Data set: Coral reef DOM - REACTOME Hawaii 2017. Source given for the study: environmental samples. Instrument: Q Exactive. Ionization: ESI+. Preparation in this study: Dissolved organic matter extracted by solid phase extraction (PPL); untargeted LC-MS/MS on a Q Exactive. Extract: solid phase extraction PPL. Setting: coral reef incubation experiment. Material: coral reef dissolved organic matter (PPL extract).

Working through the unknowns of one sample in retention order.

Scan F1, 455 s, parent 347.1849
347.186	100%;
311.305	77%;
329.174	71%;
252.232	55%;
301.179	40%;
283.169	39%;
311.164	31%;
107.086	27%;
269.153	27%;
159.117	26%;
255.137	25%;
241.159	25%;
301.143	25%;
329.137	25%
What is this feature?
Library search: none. Formula: undetermined. Fragments with one fitting formula: 159.117 C12H15+, 107.086 C8H11+.

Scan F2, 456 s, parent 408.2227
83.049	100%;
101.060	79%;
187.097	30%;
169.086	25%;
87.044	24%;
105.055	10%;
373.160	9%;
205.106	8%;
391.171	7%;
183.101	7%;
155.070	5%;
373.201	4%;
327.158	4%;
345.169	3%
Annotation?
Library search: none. Formula: undetermined. Fragments with one fitting formula: 169.086 C9H13O3+, 105.055 C4H9O3+, 101.060 C5H9O2+, 87.044 C4H7O2+, 83.049 C5H7O+.

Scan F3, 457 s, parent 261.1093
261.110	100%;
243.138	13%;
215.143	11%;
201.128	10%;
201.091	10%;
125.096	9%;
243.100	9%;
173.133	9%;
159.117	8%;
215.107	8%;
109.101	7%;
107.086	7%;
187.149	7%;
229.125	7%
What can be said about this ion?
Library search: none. Formula: undetermined. Fragments with one fitting formula: 159.117 C12H15+, 125.096 C8H13O+, 109.101 C8H13+, 107.086 C8H11+.

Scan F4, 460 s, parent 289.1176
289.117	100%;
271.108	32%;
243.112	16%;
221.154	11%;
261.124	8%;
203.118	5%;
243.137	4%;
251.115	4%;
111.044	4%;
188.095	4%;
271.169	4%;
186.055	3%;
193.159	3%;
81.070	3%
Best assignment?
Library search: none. Formula: undetermined. Fragments with one fitting formula: 111.044 C6H7O2+, 81.070 C6H9+.

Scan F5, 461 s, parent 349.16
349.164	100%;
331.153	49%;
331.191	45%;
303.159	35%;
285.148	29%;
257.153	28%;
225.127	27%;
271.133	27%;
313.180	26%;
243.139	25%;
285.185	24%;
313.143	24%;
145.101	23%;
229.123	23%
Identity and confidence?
Probably not a sample metabolite as such: calcium adduct ion, CaC14H31NO4S+.

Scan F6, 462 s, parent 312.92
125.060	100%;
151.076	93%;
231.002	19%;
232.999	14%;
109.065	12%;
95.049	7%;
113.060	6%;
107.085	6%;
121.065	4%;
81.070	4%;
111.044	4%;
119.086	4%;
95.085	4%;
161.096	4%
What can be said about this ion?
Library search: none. Formula: undetermined. Fragments with one fitting formula: 109.065 C7H9O+, 107.085 C8H11+, 95.049 C6H7O+.

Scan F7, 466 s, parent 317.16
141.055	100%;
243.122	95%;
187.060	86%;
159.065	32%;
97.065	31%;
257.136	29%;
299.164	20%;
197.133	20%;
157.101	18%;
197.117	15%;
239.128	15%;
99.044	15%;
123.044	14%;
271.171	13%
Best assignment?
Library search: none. Formula: undetermined. Fragments with one fitting formula: 159.065 C7H11O4+, 141.055 C7H9O3+, 123.044 C7H7O2+, 99.044 C5H7O2+, 97.065 C6H9O+.

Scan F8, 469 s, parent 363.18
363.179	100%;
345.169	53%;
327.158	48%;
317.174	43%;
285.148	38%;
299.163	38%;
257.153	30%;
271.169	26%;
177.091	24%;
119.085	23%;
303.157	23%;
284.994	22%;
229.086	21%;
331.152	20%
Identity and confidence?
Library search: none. Formula: undetermined. Fragments with one fitting formula: 119.085 C9H11+.

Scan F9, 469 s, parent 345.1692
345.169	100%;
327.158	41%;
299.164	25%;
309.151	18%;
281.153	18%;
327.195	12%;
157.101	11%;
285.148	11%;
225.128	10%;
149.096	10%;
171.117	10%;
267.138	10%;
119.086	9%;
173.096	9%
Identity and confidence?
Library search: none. Formula: undetermined. Fragments with one fitting formula: 171.117 C13H15+, 157.101 C12H13+, 149.096 C10H13O+, 119.086 C9H11+.

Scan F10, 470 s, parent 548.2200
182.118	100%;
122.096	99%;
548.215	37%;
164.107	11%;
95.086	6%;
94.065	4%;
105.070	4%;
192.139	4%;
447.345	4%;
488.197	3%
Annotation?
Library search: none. Formula: undetermined. Fragments with one fitting formula: 164.107 C10H14NO+, 122.096 C8H12N+, 95.086 C7H11+.

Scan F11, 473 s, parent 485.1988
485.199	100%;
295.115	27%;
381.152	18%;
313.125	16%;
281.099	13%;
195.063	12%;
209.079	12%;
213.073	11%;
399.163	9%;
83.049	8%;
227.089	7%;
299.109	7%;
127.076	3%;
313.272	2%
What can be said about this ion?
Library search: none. Formula: undetermined. Fragments with one fitting formula: 127.076 C7H11O2+, 83.049 C5H7O+.

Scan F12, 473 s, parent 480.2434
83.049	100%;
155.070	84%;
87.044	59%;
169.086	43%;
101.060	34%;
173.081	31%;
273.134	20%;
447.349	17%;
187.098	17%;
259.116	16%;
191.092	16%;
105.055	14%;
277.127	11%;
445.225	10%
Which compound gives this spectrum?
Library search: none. Formula: undetermined. Fragments with one fitting formula: 173.081 C8H13O4+, 169.086 C9H13O3+, 155.070 C8H11O3+, 105.055 C4H9O3+, 101.060 C5H9O2+, 87.044 C4H7O2+, 83.049 C5H7O+.

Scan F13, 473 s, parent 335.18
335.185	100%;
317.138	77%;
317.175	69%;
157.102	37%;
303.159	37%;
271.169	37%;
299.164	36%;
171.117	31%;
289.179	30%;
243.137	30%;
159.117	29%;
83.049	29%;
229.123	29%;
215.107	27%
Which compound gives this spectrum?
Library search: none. Formula: undetermined. Fragments with one fitting formula: 171.117 C13H15+, 159.117 C12H15+, 157.102 C12H13+, 83.049 C5H7O+.

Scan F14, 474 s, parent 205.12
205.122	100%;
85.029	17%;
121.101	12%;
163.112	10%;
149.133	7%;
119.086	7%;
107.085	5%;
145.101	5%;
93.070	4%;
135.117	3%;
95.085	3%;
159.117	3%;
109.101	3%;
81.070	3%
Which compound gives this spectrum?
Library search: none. Formula: undetermined. Fragments with one fitting formula: 163.112 C11H15O+, 149.133 C11H17+, 135.117 C10H15+, 121.101 C9H13+, 109.101 C8H13+, 107.085 C8H11+, 95.085 C7H11+, 93.070 C7H9+, 85.029 C4H5O2+, 81.070 C6H9+.

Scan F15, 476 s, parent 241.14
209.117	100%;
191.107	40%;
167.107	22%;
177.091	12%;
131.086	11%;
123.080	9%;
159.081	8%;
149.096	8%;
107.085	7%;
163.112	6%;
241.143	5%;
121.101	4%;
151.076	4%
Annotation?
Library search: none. Formula: undetermined.

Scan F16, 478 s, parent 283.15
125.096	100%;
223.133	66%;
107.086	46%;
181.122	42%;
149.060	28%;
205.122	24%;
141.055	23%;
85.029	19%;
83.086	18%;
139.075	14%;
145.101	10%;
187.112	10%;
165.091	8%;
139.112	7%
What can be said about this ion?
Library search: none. Formula: undetermined. Fragments with one fitting formula: 145.101 C11H13+, 139.112 C9H15O+, 125.096 C8H13O+, 107.086 C8H11+, 85.029 C4H5O2+, 83.086 C6H11+.

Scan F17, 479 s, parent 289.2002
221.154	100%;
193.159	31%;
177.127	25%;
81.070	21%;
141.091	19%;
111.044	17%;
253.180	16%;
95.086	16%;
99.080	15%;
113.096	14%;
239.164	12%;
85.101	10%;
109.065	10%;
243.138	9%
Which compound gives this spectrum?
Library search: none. Formula: undetermined. Fragments with one fitting formula: 141.091 C8H13O2+, 113.096 C7H13O+, 99.080 C6H11O+, 95.086 C7H11+, 85.101 C6H13+, 81.070 C6H9+.

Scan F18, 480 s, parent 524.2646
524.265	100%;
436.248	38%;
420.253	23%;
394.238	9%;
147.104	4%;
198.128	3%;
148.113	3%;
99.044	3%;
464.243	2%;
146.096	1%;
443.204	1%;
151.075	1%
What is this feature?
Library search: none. Formula: undetermined. Fragments with one fitting formula: 148.113 C10H14N+, 99.044 C5H7O2+.

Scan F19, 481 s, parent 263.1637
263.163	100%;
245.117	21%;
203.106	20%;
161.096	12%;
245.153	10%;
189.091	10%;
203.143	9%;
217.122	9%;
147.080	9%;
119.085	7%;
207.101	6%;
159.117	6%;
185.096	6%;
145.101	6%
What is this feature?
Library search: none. Formula: undetermined. Fragments with one fitting formula: 159.117 C12H15+, 145.101 C11H13+, 119.085 C9H11+.

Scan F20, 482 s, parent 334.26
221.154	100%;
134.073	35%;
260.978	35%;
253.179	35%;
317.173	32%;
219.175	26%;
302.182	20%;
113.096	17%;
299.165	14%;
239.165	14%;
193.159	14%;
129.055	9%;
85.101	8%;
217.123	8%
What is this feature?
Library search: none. Formula: undetermined. Fragments with one fitting formula: 129.055 C6H9O3+, 113.096 C7H13O+, 85.101 C6H13+.

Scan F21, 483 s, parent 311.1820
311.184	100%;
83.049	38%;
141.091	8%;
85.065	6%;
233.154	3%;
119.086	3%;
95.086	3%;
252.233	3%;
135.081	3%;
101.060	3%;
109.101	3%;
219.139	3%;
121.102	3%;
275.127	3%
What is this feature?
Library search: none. Formula: undetermined. Fragments with one fitting formula: 141.091 C8H13O2+, 121.102 C9H13+, 119.086 C9H11+, 109.101 C8H13+, 101.060 C5H9O2+, 95.086 C7H11+, 85.065 C5H9O+, 83.049 C5H7O+.

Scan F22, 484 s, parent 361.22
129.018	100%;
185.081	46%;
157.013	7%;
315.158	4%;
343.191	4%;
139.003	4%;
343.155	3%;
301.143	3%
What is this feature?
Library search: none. Formula: undetermined. Fragments with one fitting formula: 157.013 C6H5O5+, 129.018 C5H5O4+.

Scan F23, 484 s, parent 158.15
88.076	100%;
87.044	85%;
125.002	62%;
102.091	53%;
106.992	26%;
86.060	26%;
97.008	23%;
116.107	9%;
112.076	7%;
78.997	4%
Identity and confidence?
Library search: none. Formula: undetermined.

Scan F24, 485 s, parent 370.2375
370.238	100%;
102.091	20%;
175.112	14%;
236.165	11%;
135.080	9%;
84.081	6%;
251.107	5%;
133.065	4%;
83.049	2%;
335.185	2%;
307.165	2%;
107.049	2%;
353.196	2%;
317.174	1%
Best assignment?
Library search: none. Formula: undetermined. Fragments with one fitting formula: 135.080 C9H11O+, 107.049 C7H7O+, 102.091 C5H12NO+, 84.081 C5H10N+, 83.049 C5H7O+.

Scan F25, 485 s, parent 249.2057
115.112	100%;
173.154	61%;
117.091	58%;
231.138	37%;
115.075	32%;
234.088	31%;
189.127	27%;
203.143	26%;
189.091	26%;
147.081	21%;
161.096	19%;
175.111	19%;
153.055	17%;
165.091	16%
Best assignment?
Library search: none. Formula: undetermined. Fragments with one fitting formula: 173.154 C10H21O2+, 117.091 C6H13O2+, 115.112 C7H15O+.

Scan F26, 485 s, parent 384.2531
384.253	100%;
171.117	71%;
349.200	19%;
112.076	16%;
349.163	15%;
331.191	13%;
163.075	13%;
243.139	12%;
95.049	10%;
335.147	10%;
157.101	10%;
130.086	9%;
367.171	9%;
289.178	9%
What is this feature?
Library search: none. Formula: undetermined. Fragments with one fitting formula: 171.117 C13H15+, 157.101 C12H13+, 130.086 C6H12NO2+, 112.076 C6H10NO+, 95.049 C6H7O+.

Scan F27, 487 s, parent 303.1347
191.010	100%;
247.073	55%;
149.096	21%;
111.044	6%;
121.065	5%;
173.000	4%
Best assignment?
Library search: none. Formula: undetermined. Fragments with one fitting formula: 149.096 C10H13O+, 121.065 C8H9O+, 111.044 C6H7O2+.

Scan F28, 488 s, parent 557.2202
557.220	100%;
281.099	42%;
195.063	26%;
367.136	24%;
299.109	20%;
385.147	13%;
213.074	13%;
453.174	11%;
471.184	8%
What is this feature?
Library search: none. Formula: undetermined.

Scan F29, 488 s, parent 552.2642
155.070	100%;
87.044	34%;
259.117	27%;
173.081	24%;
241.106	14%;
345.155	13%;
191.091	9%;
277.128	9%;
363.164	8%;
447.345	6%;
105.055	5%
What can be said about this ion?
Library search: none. Formula: undetermined. Fragments with one fitting formula: 173.081 C8H13O4+, 155.070 C8H11O3+, 87.044 C4H7O2+.
